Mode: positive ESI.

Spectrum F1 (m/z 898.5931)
86.0973|1573 (C5H12N+)
91.9314|1573
106.1217|202
125.0002|815 (C2H6O4P+)
184.0738|10000
185.0776|279
848.5513|325
Result: Probably PC 44:10;O, C52H84NO9P, as [M+H]+. tR 347 s.

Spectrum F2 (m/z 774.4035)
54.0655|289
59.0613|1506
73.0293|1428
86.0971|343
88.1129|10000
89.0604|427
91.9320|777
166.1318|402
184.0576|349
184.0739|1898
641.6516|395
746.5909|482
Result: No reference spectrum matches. No confident formula. By mass alone: 88.1129 C5H14N+, 73.0293 C3H5O2+, 59.0613 C2H7N2+. tR 347 s.

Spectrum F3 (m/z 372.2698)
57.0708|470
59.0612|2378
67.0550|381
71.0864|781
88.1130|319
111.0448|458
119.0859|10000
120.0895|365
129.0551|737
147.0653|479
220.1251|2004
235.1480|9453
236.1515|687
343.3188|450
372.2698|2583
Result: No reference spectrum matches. Tentative formulas, best first: C27H34N+ 0.73. Assuming C27H34N+: assigned ions: 235.1480 C18H19+, 119.0859 C9H11+, 71.0864 C5H11+, 57.0708 C4H9+. tR 347 s.

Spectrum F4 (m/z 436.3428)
57.0708|1085 (C4H9+)
59.0612|502
71.0864|2156 (C5H11+)
73.0292|702 (C3H5O2+)
88.1127|227
89.0604|513
91.9294|362
113.1331|454 (C8H17+)
133.0865|211
149.0237|10000 (C8H5O3+)
150.0272|803
167.0342|1991 (C8H7O4+)
195.1240|432
279.1596|562 (C16H23O4+)
391.3425|206
Result: C26H46NO4+; most likely C26H42O4 as [M+NH4]+. No structure assigned. tR 348 s.
Chance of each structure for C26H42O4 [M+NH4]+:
- Dinonyl phthalate, CCCCCCCCCOC(=O)c1ccccc1C(=O)OCCCCCCCCC: 0.11
- Octyl decyl phthalate, CCCCCCCCCCOC(=O)c1ccccc1C(=O)OCCCCCCCC: 0.05
- 1-O-heptyl 2-O-undecyl benzene-1,2-dicarboxylate, CCCCCCCCCCCOC(=O)c1ccccc1C(=O)OCCCCCCC: 0.04
- bis(2-ethylheptyl) benzene-1,2-dicarboxylate, CCCCCC(CC)COC(=O)c1ccccc1C(=O)OCC(CC)CCCCC: 0.03
- other: 0.77

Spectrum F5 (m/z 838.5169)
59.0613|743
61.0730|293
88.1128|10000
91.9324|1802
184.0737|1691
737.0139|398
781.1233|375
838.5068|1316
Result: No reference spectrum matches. No confident formula. By mass alone: 88.1128 C5H14N+, 59.0613 C2H7N2+. tR 348 s.

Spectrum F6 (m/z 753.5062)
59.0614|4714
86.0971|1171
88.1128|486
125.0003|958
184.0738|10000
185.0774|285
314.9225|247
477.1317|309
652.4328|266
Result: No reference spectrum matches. No confident formula. By mass alone: 86.0971 C5H12N+, 59.0614 C2H7N2+. tR 348 s.

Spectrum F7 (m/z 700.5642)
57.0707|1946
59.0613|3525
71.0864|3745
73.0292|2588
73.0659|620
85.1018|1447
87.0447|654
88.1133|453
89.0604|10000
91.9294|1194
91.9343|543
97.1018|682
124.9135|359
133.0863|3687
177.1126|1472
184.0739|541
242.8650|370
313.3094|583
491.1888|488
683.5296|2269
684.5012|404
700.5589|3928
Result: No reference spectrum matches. No confident formula. By mass alone: 97.1018 C7H13+, 89.0604 C4H9O2+, 87.0447 C4H7O2+, 85.1018 C6H13+, 73.0659 C4H9O+, 73.0292 C3H5O2+, 71.0864 C5H11+, 59.0613 C2H7N2+, 57.0707 C4H9+. tR 349 s.

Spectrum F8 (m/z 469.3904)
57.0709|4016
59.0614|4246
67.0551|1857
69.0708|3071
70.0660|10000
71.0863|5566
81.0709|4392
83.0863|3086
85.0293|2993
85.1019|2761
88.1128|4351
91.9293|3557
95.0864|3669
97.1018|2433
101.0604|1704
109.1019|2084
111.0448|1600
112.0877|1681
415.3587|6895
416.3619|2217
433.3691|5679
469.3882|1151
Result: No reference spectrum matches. No confident formula. Mass differences fit 3 H2O to 415.3587. By mass alone: 109.1019 C8H13+, 97.1018 C7H13+, 95.0864 C7H11+, 88.1128 C5H14N+, 85.1019 C6H13+, 85.0293 C4H5O2+, 83.0863 C6H11+, 81.0709 C6H9+, 71.0863 C5H11+, 70.0660 C4H8N+, 69.0708 C5H9+, 67.0551 C5H7+, 59.0614 C2H7N2+, 57.0709 C4H9+. tR 349 s.

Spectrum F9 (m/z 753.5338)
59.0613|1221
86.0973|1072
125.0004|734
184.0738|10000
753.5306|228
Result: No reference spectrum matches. No confident formula. By mass alone: 86.0973 C5H12N+, 59.0613 C2H7N2+. tR 351 s.

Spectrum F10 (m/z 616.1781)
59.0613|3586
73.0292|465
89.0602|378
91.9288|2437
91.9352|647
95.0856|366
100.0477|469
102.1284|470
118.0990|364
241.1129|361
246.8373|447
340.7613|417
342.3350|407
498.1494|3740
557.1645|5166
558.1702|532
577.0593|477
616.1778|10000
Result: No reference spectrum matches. No confident formula. By mass alone: 118.0990 C4H12N3O+, 102.1284 C6H16N+, 95.0856 C7H11+, 89.0602 C4H9O2+, 73.0292 C3H5O2+, 59.0613 C2H7N2+. tR 352 s.

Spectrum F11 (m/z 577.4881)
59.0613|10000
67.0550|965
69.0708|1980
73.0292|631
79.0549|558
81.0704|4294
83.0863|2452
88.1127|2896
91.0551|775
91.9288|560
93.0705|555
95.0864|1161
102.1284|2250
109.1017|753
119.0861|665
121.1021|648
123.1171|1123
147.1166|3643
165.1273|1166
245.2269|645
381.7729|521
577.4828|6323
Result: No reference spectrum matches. No confident formula. By mass alone: 123.1171 C9H15+, 121.1021 C9H13+, 119.0861 C9H11+, 109.1017 C8H13+, 102.1284 C6H16N+, 95.0864 C7H11+, 93.0705 C7H9+, 91.0551 C7H7+, 88.1127 C5H14N+, 83.0863 C6H11+, 81.0704 C6H9+, 79.0549 C6H7+, 73.0292 C3H5O2+, 69.0708 C5H9+, 67.0550 C5H7+, 59.0613 C2H7N2+. tR 353 s.

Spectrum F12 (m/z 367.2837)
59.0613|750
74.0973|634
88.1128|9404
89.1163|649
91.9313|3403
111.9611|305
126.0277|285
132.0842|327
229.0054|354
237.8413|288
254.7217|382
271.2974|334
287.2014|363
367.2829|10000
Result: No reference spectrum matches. No confident formula. By mass alone: 88.1128 C5H14N+, 74.0973 C4H12N+, 59.0613 C2H7N2+. tR 354 s.

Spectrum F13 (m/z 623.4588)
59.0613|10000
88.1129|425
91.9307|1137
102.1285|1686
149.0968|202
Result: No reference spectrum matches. No confident formula. By mass alone: 102.1285 C6H16N+, 59.0613 C2H7N2+. tR 354 s.

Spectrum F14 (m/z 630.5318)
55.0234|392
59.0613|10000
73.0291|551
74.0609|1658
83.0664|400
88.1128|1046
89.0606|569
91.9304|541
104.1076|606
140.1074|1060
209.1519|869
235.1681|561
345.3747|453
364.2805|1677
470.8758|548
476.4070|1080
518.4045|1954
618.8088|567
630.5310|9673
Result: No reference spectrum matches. No confident formula. By mass alone: 104.1076 C5H14NO+, 89.0606 C4H9O2+, 88.1128 C5H14N+, 74.0609 C3H8NO+, 73.0291 C3H5O2+, 59.0613 C2H7N2+. tR 354 s.

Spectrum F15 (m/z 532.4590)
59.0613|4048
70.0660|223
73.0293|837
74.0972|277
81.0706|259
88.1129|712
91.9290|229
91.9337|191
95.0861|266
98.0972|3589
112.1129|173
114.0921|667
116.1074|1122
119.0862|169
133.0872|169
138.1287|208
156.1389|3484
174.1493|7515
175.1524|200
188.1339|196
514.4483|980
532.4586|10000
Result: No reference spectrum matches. No confident formula. By mass alone: 98.0972 C6H12N+, 88.1129 C5H14N+, 73.0293 C3H5O2+, 59.0613 C2H7N2+. tR 355 s.

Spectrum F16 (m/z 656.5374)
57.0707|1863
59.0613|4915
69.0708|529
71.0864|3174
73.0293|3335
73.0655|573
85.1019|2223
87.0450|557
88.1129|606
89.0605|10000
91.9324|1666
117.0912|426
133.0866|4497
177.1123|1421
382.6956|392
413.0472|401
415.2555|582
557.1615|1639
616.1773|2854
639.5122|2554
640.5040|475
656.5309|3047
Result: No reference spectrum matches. No confident formula. Mass differences fit NH3 to 639.5122. By mass alone: 89.0605 C4H9O2+, 88.1129 C5H14N+, 87.0450 C4H7O2+, 85.1019 C6H13+, 73.0293 C3H5O2+, 71.0864 C5H11+, 69.0708 C5H9+, 59.0613 C2H7N2+, 57.0707 C4H9+. tR 355 s.

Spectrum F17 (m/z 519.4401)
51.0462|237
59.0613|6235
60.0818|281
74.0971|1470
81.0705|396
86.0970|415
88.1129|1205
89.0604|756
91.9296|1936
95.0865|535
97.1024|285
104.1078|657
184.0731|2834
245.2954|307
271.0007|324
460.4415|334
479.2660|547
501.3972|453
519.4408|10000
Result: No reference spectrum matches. No confident formula. By mass alone: 104.1078 C5H14NO+, 95.0865 C7H11+, 89.0604 C4H9O2+, 88.1129 C5H14N+, 86.0970 C5H12N+, 81.0705 C6H9+, 74.0971 C4H12N+, 59.0613 C2H7N2+. tR 356 s.

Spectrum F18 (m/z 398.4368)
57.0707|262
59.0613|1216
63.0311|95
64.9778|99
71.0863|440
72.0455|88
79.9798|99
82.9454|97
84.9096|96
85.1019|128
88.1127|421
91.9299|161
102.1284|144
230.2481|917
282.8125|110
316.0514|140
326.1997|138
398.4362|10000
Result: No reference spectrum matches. No confident formula. By mass alone: 102.1284 C6H16N+, 88.1127 C5H14N+, 85.1019 C6H13+, 72.0455 C3H6NO+, 71.0863 C5H11+, 59.0613 C2H7N2+, 57.0707 C4H9+. tR 356 s.

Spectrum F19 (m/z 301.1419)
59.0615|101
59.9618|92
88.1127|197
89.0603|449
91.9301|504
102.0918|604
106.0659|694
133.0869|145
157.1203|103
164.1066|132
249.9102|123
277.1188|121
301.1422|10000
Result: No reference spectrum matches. No confident formula. By mass alone: 106.0659 C7H8N+, 89.0603 C4H9O2+, 88.1127 C5H14N+, 59.0615 C2H7N2+. tR 356 s.

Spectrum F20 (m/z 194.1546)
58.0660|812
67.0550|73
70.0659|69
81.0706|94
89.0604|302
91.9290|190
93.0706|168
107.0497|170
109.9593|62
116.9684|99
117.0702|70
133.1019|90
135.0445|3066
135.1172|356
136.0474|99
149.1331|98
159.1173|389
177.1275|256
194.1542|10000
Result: C12H20NO+; most likely C12H19NO as [M+H]+. No structure assigned. tR 357 s.

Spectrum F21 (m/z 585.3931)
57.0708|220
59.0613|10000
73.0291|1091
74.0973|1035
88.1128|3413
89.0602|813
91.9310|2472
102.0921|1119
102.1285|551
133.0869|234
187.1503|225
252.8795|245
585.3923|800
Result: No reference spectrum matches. No confident formula. By mass alone: 102.1285 C6H16N+, 89.0602 C4H9O2+, 88.1128 C5H14N+, 74.0973 C4H12N+, 73.0291 C3H5O2+, 59.0613 C2H7N2+. tR 357 s.

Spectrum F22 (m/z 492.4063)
59.0613|1384
60.0818|574 (C3H10N+)
85.1017|237
88.1129|1074 (C5H14N+)
102.1284|10000 (C6H16N+)
103.1320|437
149.0240|510 (C8H5O3+)
Result: Tentative composition C30H54NO4+. tR 358 s.

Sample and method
Sample origin: Homo sapiens
Mass spectrometer: Q-Exactive
Preparation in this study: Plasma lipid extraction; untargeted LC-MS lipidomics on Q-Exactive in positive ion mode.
Method: positive mode LC-MS, Q-Exactive
Material: plasma
Clinical group: early-stage lung cancer
Project: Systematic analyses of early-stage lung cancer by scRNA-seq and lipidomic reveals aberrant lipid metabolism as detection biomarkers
